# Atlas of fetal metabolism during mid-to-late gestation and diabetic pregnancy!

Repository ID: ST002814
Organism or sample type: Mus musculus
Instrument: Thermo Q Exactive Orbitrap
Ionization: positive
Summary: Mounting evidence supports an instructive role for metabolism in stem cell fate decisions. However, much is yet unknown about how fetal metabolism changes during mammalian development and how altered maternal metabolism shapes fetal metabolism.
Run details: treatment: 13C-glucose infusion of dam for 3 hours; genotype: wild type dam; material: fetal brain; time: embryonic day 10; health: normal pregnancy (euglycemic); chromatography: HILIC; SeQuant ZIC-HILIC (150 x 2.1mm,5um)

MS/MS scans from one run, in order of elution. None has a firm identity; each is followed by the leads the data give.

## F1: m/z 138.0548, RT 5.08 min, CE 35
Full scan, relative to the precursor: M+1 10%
138.0549 100.0 precursor
94.0657 2.1 C6H8N+ (CO2 lost)
110.0606 1.9 C6H8NO+ (CO lost)
Call: The ion is C7H8NO2+. This scan alone may not settle the call.

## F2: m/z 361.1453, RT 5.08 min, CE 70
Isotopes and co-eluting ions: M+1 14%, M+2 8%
212.0950 100.0 C7H18NO4S+ (C5H11NO2S lost)
123.0112 90.9 C3H7O3S+
72.0814 60.8 C4H10N+
90.0918 51.7 C4H12NO+
168.0688 32.7 C5H14NO3S+ (C7H15NO3S lost)
58.0659 22.8 C3H8N+
141.0219 13.2 C3H9O4S+
88.0765 12.4 C4H10NO+
59.0500 10.8 C3H7O+
70.0663 5.1 C4H8N+
92.9008 3.9
86.0978 3.7
Call: Best ion formula, uncertain: C12H29N2O6S2+.
Chance of each structure for C12H28N2O6S2 [M+H]+: CN(CCCCN(C)CCOS(C)(=O)=O)CCOS(C)(=O)=O 13%; CCN(CCCS(=O)(=O)O)CCN(CC)CCCS(=O)(=O)O 5%; not listed 82%

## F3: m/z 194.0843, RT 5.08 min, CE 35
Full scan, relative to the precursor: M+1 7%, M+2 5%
194.0847 100.0 precursor
72.0815 61.6 C4H10N+ (C3H6O3S lost)
123.0113 28.8 C3H7O3S+ (C4H9N lost)
147.0804 28.1
158.0271 25.5
130.0322 15.6 C5H8NOS+ (C2H8O2 lost)
135.0442 11.0
87.0446 10.3 C4H7O2+ (C3H9NOS lost)
112.0217 6.5 C5H6NS+ (C2H10O3 lost)
100.0220 6.1 C4H6NS+ (C3H10O3 lost)
146.0269 6.1 C5H8NO2S+ (C2H8O lost)
141.0216 4.5
176.0377 3.4
71.0738 2.0
Call: [M+H-H2O]+ of C7H17NO4S; best candidate, uncertain: 3-[2-hydroxypropyl(methyl)amino]propane-1-sulfonic acid, CC(O)CN(C)CCCS(=O)(=O)O. Likely class: Organic sulfonic acids and derivatives.
Chance of each structure for C7H17NO4S [M+H-H2O]+: 3-[2-hydroxypropyl(methyl)amino]propane-1-sulfonic acid, CC(O)CN(C)CCCS(=O)(=O)O 53%; not listed 47%

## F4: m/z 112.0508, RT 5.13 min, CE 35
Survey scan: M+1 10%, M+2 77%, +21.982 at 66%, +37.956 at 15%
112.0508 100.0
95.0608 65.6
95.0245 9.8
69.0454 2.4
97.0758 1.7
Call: The ion is C4H6N3O+.

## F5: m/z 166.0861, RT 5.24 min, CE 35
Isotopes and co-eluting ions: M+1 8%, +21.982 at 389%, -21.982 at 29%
166.0862 100.0 precursor
120.0810 30.9 C8H10N+ (CH2O2 lost)
73.0655 10.3 C4H9O+ (C5H3NO lost)
121.0892 6.2 C8H11N+•
124.0868 3.9
118.0867 2.3
149.0591 1.5 C9H9O2+ (NH3 lost)
59.0498 1.5 C3H7O+ (C6H5NO lost)
74.0243 1.3 C2H4NO2+ (C7H8 lost)
103.8828 1.2
149.1174 1.1
107.0498 1.1
70.0653 0.9
Call: [M+H]+ of C9H11NO2; best candidate, uncertain: Phenylalanine, NC(Cc1ccccc1)C(=O)O.
Chance of each structure for C9H11NO2 [M+H]+: Phenylalanine, NC(Cc1ccccc1)C(=O)O 67%; not listed 33%

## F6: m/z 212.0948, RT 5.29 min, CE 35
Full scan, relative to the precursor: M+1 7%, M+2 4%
212.0949 100.0 precursor
90.0918 7.2 C4H12NO+ (C3H6O3S lost)
123.0112 6.0 C3H7O3S+ (C4H11NO lost)
168.0688 3.5 C5H14NO3S+ (C2H4O lost)
72.0814 2.2 C4H10N+ (C3H8O4S lost)
58.0661 0.6 C3H8N+ (C4H10O4S lost)
Call: The ion is C7H18NO4S+. Likely class: Organic sulfonic acids and derivatives.
Chance of each structure for C7H17NO4S [M+H]+: C[N+](C)(CCO)CCCS(=O)(=O)[O-] 30%; not listed 70%

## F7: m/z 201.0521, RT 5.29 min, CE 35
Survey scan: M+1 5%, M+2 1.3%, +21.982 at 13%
71.0498 100.0 C4H7O+ (CH7O5P lost)
119.0705 64.2 C5H11O3+ (*CC(CO)(CO)CO)
101.0601 61.7 C5H9O2+ (H5O4P lost)
83.0497 43.0 C5H7O+ (H7O5P lost)
82.9898 21.0 H4O3P+ (C5H10O3 lost)
137.0808 14.7
89.0602 12.5 C4H9O2+ (CH5O4P lost)
165.0307 4.3 C5H10O4P+ (2 H2O lost)
201.0521 2.7 precursor
Call: [M+H]+ of C5H13O6P, probably OCC(CO)(CO)COP(O)O.
Chance of each structure for C5H13O6P [M+H]+: OCC(CO)(CO)COP(O)O 72%; not listed 28%

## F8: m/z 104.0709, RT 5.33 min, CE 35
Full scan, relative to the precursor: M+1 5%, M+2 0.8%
104.0710 100.0 precursor
58.0659 88.2 C3H8N+ (CH2O2 lost)
86.0606 83.7 C4H8NO+ (H2O lost)
61.0114 24.7
57.0343 12.9 C3H5O+ (CH5NO lost)
56.0501 7.2 C3H6N+ (CH4O2 lost)
86.0972 4.5
75.0447 3.5 C3H7O2+ (CH3N lost)
86.0822 2.3
93.9299 2.0
Call: [M+H]+ of C4H9NO2; best candidate, uncertain: 3-aminoisobutanoic acid, CC(CN)C(=O)O.
Chance of each structure for C4H9NO2 [M+H]+: 3-aminoisobutanoic acid, CC(CN)C(=O)O 68%; not listed 32%

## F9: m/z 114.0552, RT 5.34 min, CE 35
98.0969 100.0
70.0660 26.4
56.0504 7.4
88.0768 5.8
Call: The ion is C5H8NO2+. This scan alone may not settle the call. Some main peaks are unassigned, so the spectrum may be mixed.

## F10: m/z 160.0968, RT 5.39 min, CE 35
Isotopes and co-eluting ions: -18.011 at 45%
98.0968 100.0 C6H12N+ (CH2O3 lost)
124.0099 56.6
144.0662 56.5 C6H10NO3+ (CH4 lost)
116.0716 51.3 C5H10NO2+ (C2H4O lost)
61.8922 39.2
51.9124 37.7
69.0227 37.5
59.9711 33.5
Call: Best ion formula, uncertain: C7H14NO3+.

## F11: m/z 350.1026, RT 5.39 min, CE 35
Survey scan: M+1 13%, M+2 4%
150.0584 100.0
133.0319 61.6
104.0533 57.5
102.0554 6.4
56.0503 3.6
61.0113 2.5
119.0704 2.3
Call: Low-mass fragments fit 102.0554 C4H8NO2+. Candidate ion formulas, none certain: C12H20N3O7S+, score 0.08.

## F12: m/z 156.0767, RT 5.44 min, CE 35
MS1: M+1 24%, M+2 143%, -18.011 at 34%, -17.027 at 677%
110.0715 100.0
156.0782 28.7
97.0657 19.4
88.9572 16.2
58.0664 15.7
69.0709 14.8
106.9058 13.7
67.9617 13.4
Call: Mass differences fit CH2O2 to 110.0715.

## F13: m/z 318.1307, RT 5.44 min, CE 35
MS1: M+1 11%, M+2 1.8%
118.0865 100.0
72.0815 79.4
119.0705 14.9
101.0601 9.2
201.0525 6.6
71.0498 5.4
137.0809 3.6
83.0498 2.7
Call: Candidate ion formulas, none certain: C10H25NO8P+, score 0.65. The first would be C10H24NO8P as [M+H]+. If C10H25NO8P+: main product ions: 201.0525 C5H14O6P+, 119.0705 C5H11O3+, 118.0865 C5H12NO2+, 101.0601 C5H9O2+, 72.0815 C4H10N+, 71.0498 C4H7O+.

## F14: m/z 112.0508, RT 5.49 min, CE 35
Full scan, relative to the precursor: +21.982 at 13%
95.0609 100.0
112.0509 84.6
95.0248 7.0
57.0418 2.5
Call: The ion is C4H6N3O+. This scan alone may not settle the call. Some main peaks are unassigned, so the spectrum may be mixed.

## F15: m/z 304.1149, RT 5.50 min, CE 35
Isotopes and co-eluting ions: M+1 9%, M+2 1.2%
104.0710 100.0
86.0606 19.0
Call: Low-mass fragments fit 104.0710 C4H10NO2+, 86.0606 C4H8NO+. Candidate ion formulas, none certain: C11H18N3O7+, score 0.11; C14H17F3NO3+, score 0.10.

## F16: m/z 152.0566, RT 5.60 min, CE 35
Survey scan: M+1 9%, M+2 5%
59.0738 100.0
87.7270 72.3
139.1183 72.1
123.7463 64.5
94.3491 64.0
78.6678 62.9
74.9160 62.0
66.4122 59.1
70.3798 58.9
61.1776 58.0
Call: The ion is C5H6N5O+. This scan alone may not settle the call. Some main peaks are unassigned, so the spectrum may be mixed.

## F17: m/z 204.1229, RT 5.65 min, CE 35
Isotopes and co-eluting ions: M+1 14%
85.0290 100.0 C4H5O2+ (C5H13NO2 lost)
204.1230 35.3 precursor
138.0551 29.6 C7H8NO2+ (C2H10O2 lost)
144.0655 17.6 C6H10NO3+ (C3H8O lost)
145.0497 17.5 C6H9O4+ (C3H9N lost)
126.0550 16.4 C6H8NO2+ (C3H10O2 lost)
60.0816 9.7 C3H10N+ (C6H8O4 lost)
84.0454 6.4 C4H6NO+ (C5H12O3 lost)
144.1022 5.0 C7H14NO2+ (C2H4O2 lost)
98.0607 4.6 C5H8NO+ (C4H10O3 lost)
96.0451 3.3
168.0650 2.7
Call: [M]+ of C9H18NO4; a weak lead is Acetylcarnitine, CC(=O)OC(CC(=O)O)C[N+](C)(C)C or something close to it. Likely class: Fatty Acyls.
Chance of each structure for C9H18NO4 [M+H]+: Acetylcarnitine, CC(=O)OC(CC(=O)O)C[N+](C)(C)C 30%; not listed 70%

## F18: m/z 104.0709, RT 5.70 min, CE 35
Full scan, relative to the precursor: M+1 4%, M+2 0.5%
58.0659 100.0 C3H8N+ (CH2O2 lost)
104.0710 97.9 precursor
86.0606 69.7 C4H8NO+ (H2O lost)
57.0342 10.6 C3H5O+ (CH5NO lost)
75.0445 2.7
69.9992 2.2
Call: [M+H]+ of C4H9NO2; best candidate, uncertain: 3-aminoisobutanoic acid, CC(CN)C(=O)O.
Chance of each structure for C4H9NO2 [M+H]+: 3-aminoisobutanoic acid, CC(CN)C(=O)O 70%; not listed 30%

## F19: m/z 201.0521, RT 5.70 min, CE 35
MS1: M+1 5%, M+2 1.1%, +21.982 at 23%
71.0499 100.0 C4H7O+ (CH7O5P lost)
119.0705 58.9 C5H11O3+ (*CC(CO)(CO)CO)
101.0601 58.1 C5H9O2+ (H5O4P lost)
83.0498 43.3 C5H7O+ (H7O5P lost)
82.9899 25.9 H4O3P+ (C5H10O3 lost)
137.0809 17.9
89.0603 10.9 C4H9O2+ (CH5O4P lost)
165.0311 4.9 C5H10O4P+ (2 H2O lost)
201.0530 3.2 precursor
Call: [M+H]+ of C5H13O6P, probably OCC(CO)(CO)COP(O)O.
Chance of each structure for C5H13O6P [M+H]+: OCC(CO)(CO)COP(O)O 72%; not listed 28%

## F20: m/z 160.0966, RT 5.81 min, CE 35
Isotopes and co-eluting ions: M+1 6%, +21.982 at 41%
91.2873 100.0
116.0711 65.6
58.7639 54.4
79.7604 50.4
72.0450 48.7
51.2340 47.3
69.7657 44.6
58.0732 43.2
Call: Likely formula C7H13NO3 ([M+H]+, ion C7H14NO3+). Some main peaks are unassigned, so the spectrum may be mixed.

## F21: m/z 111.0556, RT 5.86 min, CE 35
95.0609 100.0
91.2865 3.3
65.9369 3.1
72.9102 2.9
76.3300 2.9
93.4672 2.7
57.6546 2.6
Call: Best ion formula, uncertain: C5H7N2O+. This scan alone may not settle the call.

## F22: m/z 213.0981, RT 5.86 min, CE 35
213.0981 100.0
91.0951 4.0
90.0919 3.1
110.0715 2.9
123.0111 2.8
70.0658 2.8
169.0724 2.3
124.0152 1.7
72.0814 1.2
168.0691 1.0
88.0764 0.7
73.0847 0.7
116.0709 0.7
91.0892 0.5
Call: The ion is C7H18NO4S+. Likely class: Organic sulfonic acids and derivatives. What was isolated is the M+1 isotope of that ion.

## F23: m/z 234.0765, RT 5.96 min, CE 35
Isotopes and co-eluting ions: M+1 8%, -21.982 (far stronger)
144.9930 100.0 C3H6NaO3S+ (C4H11NO lost)
234.0764 35.7 precursor
112.0736 15.9 C4H11NNaO+ (C3H6O3S lost)
119.0810 9.3
116.0712 8.3 C5H10NO2+ (C2H7NaO2S lost)
163.0042 6.6 C3H8NaO4S+ (C4H9N lost)
173.0815 5.8
118.0777 5.0
117.0746 4.8
217.1074 4.0
155.0706 3.8
188.0743 2.3
Call: Likely formula C7H17NO4S ([M+Na]+, ion C7H17NNaO4S+). Likely class: Organic sulfonic acids and derivatives.
Chance of each structure for C7H17NO4S [M+Na]+: C[N+](C)(CCO)CCCS(=O)(=O)[O-] 37%; CCN(CCO)CCCS(=O)(=O)O (in silico) 3%; not listed 60%

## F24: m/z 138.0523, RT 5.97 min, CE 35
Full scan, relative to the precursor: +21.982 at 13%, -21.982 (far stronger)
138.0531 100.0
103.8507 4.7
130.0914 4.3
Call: Best ion formula, uncertain: C5H9NNaO2+. Another ion of the same compound would help confirm this.

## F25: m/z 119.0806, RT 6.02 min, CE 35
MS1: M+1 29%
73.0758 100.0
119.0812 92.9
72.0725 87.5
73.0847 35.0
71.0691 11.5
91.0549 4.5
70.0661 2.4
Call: Mass differences fit CH2O2 to 73.0758. Low-mass fragments fit 73.0758 C3H9N2+.

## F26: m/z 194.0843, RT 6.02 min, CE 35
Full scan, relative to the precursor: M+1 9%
194.0847 100.0 precursor
72.0815 50.2 C4H10N+ (C3H6O3S lost)
123.0112 29.2 C3H7O3S+ (C4H9N lost)
70.0658 27.8 C4H8N+ (C3H8O3S lost)
135.0441 14.0
147.0804 13.6
87.0447 9.5 C4H7O2+ (C3H9NOS lost)
148.0969 5.1 C6H14NO3+ (CH2S lost)
102.0554 5.1 C4H8NO2+ (C3H8OS lost)
141.0217 4.8
90.0555 3.5 C3H8NO2+ (C4H8OS lost)
71.0736 3.1
170.0637 1.9
161.0085 1.6
Call: Best ion formula, uncertain: C7H16NO3S+.
Chance of each structure for C7H16NO3S [M]+: C=C[N+](C)(C)CCCS(=O)(=O)O (in silico) 13%; not listed 87%

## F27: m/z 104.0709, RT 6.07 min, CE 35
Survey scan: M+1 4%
86.0606 100.0 C4H8NO+ (H2O lost)
104.0709 94.5 precursor
58.0659 92.0 C3H8N+ (CH2O2 lost)
57.0344 15.5 C3H5O+ (CH5NO lost)
75.0450 4.6 C3H7O2+ (CH3N lost)
56.0503 4.3 C3H6N+ (CH4O2 lost)
Call: [M+H]+ of C4H9NO2; best candidate, uncertain: 3-aminoisobutanoic acid, CC(CN)C(=O)O.
Chance of each structure for C4H9NO2 [M+H]+: 3-aminoisobutanoic acid, CC(CN)C(=O)O 70%; not listed 30%

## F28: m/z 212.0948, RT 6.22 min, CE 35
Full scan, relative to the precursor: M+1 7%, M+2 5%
212.0949 100.0 precursor
90.0919 6.5 C4H12NO+ (C3H6O3S lost)
123.0112 6.0 C3H7O3S+ (C4H11NO lost)
168.0689 3.1 C5H14NO3S+ (C2H4O lost)
72.0815 2.3 C4H10N+ (C3H8O4S lost)
58.0661 0.7 C3H8N+ (C4H10O4S lost)
Call: The ion is C7H18NO4S+. Likely class: Organic sulfonic acids and derivatives.
Chance of each structure for C7H17NO4S [M+H]+: C[N+](C)(CCO)CCCS(=O)(=O)[O-] 30%; not listed 70%

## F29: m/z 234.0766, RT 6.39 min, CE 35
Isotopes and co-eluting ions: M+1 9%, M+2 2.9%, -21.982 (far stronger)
144.9930 100.0 C3H6NaO3S+ (C4H11NO lost)
234.0766 35.5 precursor
112.0736 16.2 C4H11NNaO+ (C3H6O3S lost)
217.1088 5.7
173.0820 4.3
163.0044 4.1 C3H8NaO4S+ (C4H9N lost)
187.8833 3.8
155.0708 3.4
171.0659 2.3
210.9004 2.1
170.0644 2.0
Call: [M+Na]+ of C7H17NO4S; best candidate, uncertain: C[N+](C)(CCO)CCCS(=O)(=O)[O-]. Likely class: Organic sulfonic acids and derivatives.
Chance of each structure for C7H17NO4S [M+Na]+: C[N+](C)(CCO)CCCS(=O)(=O)[O-] 58%; not listed 42%
